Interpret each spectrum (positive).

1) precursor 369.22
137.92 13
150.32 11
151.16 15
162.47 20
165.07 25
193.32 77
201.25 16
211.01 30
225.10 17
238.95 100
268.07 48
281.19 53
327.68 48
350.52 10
Best ion formula, uncertain: C18H34NaO6+. The call may need more than this one scan. Retention 79.6 min. Collision energy 35.

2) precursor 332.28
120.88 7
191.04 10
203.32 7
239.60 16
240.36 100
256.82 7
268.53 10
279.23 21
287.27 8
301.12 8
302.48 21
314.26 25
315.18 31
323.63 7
Best ion formula, uncertain: C18H38NO4+. The call may need more than this one scan. Retention 80.0 min. Collision energy 35.

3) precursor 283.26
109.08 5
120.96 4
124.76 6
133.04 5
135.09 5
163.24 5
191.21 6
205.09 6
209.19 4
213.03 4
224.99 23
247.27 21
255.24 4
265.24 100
Best ion formula, uncertain: C18H35O2+. The call may need more than this one scan. Retention 80.8 min. Collision energy 35.

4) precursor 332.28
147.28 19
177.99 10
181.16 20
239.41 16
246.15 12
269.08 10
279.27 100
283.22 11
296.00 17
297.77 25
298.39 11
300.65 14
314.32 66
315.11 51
Best ion formula, uncertain: C18H38NO4+. The call may need more than this one scan. Retention 80.9 min. Collision energy 35.

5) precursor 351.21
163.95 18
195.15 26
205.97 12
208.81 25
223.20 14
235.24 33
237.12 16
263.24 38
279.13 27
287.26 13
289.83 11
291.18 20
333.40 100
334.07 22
Best ion formula, uncertain: C18H32NaO5+. The call may need more than this one scan. Retention 81.1 min. Collision energy 35.

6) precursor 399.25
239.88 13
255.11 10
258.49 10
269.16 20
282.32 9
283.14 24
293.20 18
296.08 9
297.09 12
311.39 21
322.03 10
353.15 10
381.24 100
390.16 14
Best ion formula, uncertain: C25H35O4+. The call may need more than this one scan. Retention 81.4 min. Collision energy 35.

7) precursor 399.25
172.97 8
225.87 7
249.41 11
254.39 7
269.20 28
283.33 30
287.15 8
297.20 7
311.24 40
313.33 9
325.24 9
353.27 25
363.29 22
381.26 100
Best ion formula, uncertain: C18H40O7P+. The call may need more than this one scan. Retention 81.9 min. Collision energy 35.

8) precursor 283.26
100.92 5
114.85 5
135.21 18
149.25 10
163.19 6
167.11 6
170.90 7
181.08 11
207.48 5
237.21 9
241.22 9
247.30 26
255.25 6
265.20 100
Best ion formula, uncertain: C18H35O2+. The call may need more than this one scan. Retention 82.0 min. Collision energy 35.

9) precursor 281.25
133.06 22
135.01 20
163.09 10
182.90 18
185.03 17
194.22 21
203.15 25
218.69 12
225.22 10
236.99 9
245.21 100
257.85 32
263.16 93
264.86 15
Best ion formula, uncertain: C18H33O2+. The call may need more than this one scan. Retention 82.0 min. Collision energy 35.

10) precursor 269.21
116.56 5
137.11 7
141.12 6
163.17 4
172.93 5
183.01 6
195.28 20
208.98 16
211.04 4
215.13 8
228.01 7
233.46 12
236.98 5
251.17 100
Best ion formula, uncertain: C16H29O3+. The call may need more than this one scan. Retention 82.0 min. Collision energy 35.

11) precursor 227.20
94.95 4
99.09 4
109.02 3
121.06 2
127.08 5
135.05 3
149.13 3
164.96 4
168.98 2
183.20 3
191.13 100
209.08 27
Best ion formula, uncertain: C14H27O2+. The call may need more than this one scan. Retention 82.0 min. Collision energy 35.

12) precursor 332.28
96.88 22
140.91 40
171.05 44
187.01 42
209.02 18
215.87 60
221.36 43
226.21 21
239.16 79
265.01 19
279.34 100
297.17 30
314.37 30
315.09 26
Best ion formula, uncertain: C18H38NO4+. The call may need more than this one scan. Retention 82.5 min. Collision energy 35.

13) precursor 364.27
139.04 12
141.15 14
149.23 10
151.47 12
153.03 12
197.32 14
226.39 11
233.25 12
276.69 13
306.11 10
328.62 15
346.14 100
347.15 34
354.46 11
Best ion formula, uncertain: C18H38NO6+. The call may need more than this one scan. Retention 82.6 min. Collision energy 35.

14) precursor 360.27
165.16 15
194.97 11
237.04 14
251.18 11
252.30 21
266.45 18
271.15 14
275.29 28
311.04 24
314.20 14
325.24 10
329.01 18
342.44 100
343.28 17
Best ion formula, uncertain: C19H38NO5+. The call may need more than this one scan. Retention 83.8 min. Collision energy 35.

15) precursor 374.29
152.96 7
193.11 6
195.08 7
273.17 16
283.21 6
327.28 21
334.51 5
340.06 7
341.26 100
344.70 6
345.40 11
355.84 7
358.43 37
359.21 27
Best ion formula, uncertain: C20H40NO5+. The call may need more than this one scan. Retention 84.8 min. Collision energy 35.

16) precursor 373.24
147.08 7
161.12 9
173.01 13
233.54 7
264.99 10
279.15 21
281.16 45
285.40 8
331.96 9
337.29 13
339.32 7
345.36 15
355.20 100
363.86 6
Best ion formula, uncertain: C23H33O4+. The call may need more than this one scan. Retention 84.8 min. Collision energy 35.

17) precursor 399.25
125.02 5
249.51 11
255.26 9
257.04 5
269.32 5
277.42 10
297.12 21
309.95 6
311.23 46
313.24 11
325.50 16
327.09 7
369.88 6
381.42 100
Best ion formula, uncertain: C25H35O4+. The call may need more than this one scan. Retention 85.0 min. Collision energy 35.

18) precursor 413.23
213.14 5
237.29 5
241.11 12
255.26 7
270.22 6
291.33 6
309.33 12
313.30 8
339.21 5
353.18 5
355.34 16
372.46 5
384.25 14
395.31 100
Best ion formula, uncertain: C25H33O5+. The call may need more than this one scan. Retention 85.3 min. Collision energy 35.

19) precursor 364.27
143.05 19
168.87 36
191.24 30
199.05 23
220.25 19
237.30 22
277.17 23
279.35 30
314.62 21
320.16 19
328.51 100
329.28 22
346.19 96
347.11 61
Best ion formula, uncertain: C18H38NO6+. The call may need more than this one scan. Retention 85.4 min. Collision energy 35.

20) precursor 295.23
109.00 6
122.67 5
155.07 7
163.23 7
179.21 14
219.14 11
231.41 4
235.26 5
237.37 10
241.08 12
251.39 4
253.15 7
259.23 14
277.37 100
Best ion formula, uncertain: C18H31O3+. The call may need more than this one scan. Retention 85.5 min. Collision energy 35.

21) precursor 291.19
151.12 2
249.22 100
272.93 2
Best ion formula, uncertain: C18H27O3+. The call may need more than this one scan. Retention 85.7 min. Collision energy 35.

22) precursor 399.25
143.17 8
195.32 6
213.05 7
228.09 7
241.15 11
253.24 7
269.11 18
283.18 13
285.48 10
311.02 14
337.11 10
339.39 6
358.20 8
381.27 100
Best ion formula, uncertain: C25H35O4+. The call may need more than this one scan. Retention 86.6 min. Collision energy 35.

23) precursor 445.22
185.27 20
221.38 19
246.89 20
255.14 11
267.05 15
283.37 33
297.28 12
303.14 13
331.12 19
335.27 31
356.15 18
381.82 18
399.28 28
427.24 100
Best ion formula, uncertain: C25H33O7+. The call may need more than this one scan. Retention 87.0 min. Collision energy 35.

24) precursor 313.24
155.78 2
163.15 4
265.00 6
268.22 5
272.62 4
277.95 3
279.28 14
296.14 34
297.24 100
Best ion formula, uncertain: C18H33O4+. The call may need more than this one scan. Retention 87.0 min. Collision energy 35.

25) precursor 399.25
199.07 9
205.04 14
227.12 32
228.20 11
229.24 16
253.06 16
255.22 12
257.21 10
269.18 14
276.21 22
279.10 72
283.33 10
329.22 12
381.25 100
Best ion formula, uncertain: C25H35O4+. The call may need more than this one scan. Retention 87.3 min. Collision energy 35.

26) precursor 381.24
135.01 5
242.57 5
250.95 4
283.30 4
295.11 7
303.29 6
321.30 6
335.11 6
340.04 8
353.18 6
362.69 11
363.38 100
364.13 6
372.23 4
Best ion formula, uncertain: C25H33O3+. The call may need more than this one scan. Retention 87.5 min. Collision energy 35.

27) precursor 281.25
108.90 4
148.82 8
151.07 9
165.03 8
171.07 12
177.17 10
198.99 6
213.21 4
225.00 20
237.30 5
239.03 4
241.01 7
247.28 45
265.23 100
Best ion formula, uncertain: C18H33O2+. The call may need more than this one scan. Retention 88.0 min. Collision energy 35.

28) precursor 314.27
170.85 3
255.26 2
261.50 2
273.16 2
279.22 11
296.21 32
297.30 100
Best ion formula, uncertain: C18H36NO3+. The call may need more than this one scan. Retention 88.8 min. Collision energy 35.

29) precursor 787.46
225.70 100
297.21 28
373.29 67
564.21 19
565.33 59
Best ion formula, uncertain: C43H73KO8P+. This ion alone may not settle the call. Confidence 0.54. Retention 89.6 min. Collision energy 35.

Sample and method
Acquired on: LTQ-FT (Thermo Fisher Scientific)
This injection: blank injection
Data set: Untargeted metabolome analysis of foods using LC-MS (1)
